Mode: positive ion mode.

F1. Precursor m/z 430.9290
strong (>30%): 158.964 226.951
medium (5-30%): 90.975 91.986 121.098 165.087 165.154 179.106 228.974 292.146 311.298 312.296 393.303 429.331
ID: Reads as inorganic or metal-containing ion. Confidence 0.80. tR 49.1 min.

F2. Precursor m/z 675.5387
strong (>30%): 184.075 [C12H10NO+] 321.244
medium (5-30%): 158.964 185.078 226.954 265.970 270.978 289.244 [C15H33N2O3+] 322.239 329.244 330.240 [C21H32NO2+] 365.139 371.155 377.263 378.276 [C19H41NO4P+] 399.201 561.414 608.319 618.862 673.515
ID: Likely formula C37H75N2O6P ([M+H]+, ion C37H76N2O6P+). Confidence 0.73. tR 49.7 min.

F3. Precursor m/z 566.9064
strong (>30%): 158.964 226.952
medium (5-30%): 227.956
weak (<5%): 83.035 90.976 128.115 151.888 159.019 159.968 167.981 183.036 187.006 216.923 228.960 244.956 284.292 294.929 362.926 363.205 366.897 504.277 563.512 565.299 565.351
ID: Reads as inorganic or metal-containing ion. Confidence 0.80. tR 50.0 min.

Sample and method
Organism or sample type: Homo sapiens
Mass spectrometer: maXis
Clinical group: cystic fibrosis
Material: sputum
Method: maXis instrument, HPLC
Title: CF sputum HPLC CF v non-CF maxis
Keywords: Cystic Fibrosis
